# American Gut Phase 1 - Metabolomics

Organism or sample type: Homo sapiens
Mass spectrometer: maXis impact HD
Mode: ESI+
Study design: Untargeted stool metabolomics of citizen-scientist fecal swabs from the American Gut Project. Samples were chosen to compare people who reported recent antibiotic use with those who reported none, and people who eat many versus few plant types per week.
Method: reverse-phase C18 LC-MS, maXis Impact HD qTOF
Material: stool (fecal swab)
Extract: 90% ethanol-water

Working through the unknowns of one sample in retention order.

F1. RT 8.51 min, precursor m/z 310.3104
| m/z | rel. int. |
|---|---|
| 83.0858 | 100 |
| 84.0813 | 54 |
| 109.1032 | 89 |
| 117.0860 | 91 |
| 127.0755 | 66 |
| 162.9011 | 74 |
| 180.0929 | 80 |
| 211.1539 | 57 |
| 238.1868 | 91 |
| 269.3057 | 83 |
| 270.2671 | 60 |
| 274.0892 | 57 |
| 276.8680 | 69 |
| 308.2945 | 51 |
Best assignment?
Ion formula probably C20H40NO+.

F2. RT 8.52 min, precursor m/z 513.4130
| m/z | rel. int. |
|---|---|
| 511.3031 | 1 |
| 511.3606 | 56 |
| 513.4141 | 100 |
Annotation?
Ion formula probably C28H58NaO6+. Another ion of the same compound would help confirm this.

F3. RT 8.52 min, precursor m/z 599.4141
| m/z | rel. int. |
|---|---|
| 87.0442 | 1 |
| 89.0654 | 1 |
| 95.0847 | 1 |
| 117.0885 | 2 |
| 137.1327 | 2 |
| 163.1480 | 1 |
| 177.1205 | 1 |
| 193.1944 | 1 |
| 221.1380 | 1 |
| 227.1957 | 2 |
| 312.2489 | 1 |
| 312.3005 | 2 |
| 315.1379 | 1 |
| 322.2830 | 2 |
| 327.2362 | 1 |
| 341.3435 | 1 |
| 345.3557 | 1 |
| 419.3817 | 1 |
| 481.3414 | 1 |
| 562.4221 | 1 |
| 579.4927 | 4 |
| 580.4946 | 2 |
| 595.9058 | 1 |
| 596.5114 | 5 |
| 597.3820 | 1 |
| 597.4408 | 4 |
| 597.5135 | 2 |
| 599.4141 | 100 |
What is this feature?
Ion formula probably C33H59O9+. This scan alone may not settle the call.
